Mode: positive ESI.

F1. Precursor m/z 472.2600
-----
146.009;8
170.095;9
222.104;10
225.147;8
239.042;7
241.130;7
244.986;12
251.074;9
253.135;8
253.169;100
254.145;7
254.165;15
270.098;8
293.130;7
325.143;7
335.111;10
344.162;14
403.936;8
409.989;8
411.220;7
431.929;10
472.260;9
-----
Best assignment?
Ion formula probably C29H34N3O3+. Estimated probability 0.56. Retention 1.0 min.
Annotated peaks: 222.104 = C16H14O+•; 253.169 = C17H21N2+; 254.165 = C16H20N3+; 293.130 = C23H17+; 344.162 = C23H22NO2+; 472.260 = C29H34N3O3+ (precursor)

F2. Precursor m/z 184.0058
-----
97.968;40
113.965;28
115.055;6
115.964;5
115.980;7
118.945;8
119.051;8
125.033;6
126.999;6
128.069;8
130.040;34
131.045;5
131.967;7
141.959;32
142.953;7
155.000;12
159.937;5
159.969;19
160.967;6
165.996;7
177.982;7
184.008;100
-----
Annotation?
Reads as inorganic or metal-containing ion. A better scan would help confirm this. Estimated probability 0.78. Retention 1.0 min.

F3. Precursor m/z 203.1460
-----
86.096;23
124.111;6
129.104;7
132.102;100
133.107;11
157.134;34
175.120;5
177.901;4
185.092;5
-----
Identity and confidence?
No annotation. Retention 1.1 min.

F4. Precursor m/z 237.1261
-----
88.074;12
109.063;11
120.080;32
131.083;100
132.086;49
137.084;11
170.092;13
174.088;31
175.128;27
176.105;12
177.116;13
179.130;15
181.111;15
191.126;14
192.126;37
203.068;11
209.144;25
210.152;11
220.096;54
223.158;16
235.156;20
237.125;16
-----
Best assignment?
Not annotated. Retention 1.3 min.

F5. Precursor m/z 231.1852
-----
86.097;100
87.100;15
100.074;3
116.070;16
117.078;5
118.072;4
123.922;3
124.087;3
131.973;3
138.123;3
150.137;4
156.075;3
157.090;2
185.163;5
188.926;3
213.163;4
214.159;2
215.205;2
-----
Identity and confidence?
Ion formula probably C15H23N2+. Estimated probability 0.60. Retention 1.8 min.
Ranked candidates: 0.09 CCC(C)N(C)C1=CC=CC2=CC=CC(N)C21 as [M+H]+; 0.06 Trimecaine, CCN(CC)CC(=O)Nc1c(C)cc(C)cc1C as [M+H-H2O]+; 0.85 other
Annotated peaks: 86.097 = C5H12N+

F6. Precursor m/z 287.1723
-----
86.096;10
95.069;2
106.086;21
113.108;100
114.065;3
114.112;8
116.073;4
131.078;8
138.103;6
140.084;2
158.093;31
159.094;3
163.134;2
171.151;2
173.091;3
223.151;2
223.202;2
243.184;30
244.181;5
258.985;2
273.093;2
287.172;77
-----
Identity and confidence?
Low-mass fragments fit 106.086 C4H12NO2+, 86.096 C5H12N+. Retention 2.1 min.

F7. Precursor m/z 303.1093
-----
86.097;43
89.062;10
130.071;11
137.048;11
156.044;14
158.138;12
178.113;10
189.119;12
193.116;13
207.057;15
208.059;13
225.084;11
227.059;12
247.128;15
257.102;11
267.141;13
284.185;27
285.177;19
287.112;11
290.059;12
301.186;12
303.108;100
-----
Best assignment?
Low-mass fragments fit 86.097 C5H12N+. Often a marker: 86.097 (leucine or isoleucine immonium); isomers are possible. Retention 2.3 min.

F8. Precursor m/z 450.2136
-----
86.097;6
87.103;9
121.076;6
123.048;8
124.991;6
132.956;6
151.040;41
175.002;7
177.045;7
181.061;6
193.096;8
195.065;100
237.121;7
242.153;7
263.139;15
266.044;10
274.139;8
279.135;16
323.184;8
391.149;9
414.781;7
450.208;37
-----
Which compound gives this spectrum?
Ion C23H32NO8+, likely [M]+ of C23H32NO8; structure open. A better scan would help confirm this. Estimated probability 0.71. Retention 2.5 min.
Ranked candidates for C23H32NO8 [M]+: 0.14 COc1cc(C(O)C(CO)Oc2ccc(C(=O)OCC[N+](C)(C)C)cc2OC)ccc1O (in silico); 0.86 other
Annotated peaks: 195.065 = C10H11O4+; 242.153 = C16H20NO+; 323.184 = C18H27O5+; 450.208 = C23H32NO8+ (precursor)

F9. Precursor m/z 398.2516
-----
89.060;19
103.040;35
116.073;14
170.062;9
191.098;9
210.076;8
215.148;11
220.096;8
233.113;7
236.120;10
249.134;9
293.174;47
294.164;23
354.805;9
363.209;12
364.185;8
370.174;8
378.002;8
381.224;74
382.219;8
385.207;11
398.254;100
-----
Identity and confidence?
Losses from the precursor: NH3 to 381.224. Low-mass fragments fit 89.060 C4H9O2+. Often a marker: 89.060 (polyethylene glycol unit); isomers are possible. Retention 2.6 min.

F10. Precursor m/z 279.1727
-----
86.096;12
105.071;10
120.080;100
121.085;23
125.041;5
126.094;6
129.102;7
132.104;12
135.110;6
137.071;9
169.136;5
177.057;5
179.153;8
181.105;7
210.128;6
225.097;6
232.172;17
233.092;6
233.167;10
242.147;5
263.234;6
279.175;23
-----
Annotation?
Low-mass fragments fit 86.096 C5H12N+. Formula candidates: C12H27N2O3S+, score 0.45. Retention 2.6 min.

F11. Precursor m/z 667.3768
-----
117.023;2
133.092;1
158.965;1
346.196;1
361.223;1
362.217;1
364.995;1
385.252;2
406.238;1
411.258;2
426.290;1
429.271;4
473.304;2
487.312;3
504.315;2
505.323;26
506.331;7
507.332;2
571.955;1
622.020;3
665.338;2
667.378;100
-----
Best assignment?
Losses from the precursor: C6H10O5 to 505.323, C6H12O6 to 487.312. Retention 3.5 min.

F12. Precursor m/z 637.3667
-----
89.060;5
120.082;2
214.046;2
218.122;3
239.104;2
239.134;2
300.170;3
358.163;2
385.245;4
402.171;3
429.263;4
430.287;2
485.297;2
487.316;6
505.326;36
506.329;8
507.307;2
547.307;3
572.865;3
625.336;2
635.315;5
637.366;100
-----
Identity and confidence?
Losses from the precursor: C5H8O4 to 505.326. Low-mass fragments fit 89.060 C4H9O2+. Retention 3.6 min.

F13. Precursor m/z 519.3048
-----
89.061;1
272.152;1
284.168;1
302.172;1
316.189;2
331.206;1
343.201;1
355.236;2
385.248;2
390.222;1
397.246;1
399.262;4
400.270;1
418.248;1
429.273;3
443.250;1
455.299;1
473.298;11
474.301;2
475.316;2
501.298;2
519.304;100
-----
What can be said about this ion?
Losses from the precursor: CO2 to 475.316, CH2O2 to 473.298. Retention 3.7 min.

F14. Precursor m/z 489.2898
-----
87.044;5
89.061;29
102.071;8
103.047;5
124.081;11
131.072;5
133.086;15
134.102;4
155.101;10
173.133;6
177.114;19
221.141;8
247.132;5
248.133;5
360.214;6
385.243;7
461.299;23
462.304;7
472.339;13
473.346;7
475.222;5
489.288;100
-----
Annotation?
Low-mass fragments fit 87.044 C4H7O2+. Retention 4.0 min.

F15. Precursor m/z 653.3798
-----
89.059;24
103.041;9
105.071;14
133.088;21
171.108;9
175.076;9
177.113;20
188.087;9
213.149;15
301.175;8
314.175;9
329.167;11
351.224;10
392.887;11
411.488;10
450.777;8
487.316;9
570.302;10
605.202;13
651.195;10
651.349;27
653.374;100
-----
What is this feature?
Low-mass fragments fit 89.059 C4H9O2+. Often a marker: 89.059 (polyethylene glycol unit); isomers are possible. Retention 4.5 min.

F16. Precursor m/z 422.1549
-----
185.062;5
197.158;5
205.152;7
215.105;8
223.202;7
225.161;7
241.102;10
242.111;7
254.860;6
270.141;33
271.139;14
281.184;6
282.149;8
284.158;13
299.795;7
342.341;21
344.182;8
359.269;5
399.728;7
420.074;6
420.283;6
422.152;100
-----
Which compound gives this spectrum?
Ion formula probably C20H25FN3O4S+. A better scan would help confirm this. Retention 5.4 min.

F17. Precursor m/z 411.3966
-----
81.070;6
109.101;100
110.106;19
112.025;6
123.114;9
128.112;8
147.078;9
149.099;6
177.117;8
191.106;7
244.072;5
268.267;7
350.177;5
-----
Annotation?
Low-mass fragments fit 109.101 C8H13+, 81.070 C6H9+. Formula candidates: C25H51N2O2+, score 0.09. Retention 8.4 min.

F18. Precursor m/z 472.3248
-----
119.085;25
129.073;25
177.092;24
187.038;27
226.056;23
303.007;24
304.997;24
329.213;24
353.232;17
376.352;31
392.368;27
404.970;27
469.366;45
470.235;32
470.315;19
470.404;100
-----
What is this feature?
Losses from the precursor: SO3 to 392.368. Low-mass fragments fit 119.085 C9H11+. Retention 10.0 min.

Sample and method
Organism or sample type: Homo sapiens
Mass spectrometer: maXis impact HD
Method: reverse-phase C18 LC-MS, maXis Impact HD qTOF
Material: stool (fecal swab)
Extract: 90% ethanol-water
Project: American Gut Phase 1 - Metabolomics
Accession: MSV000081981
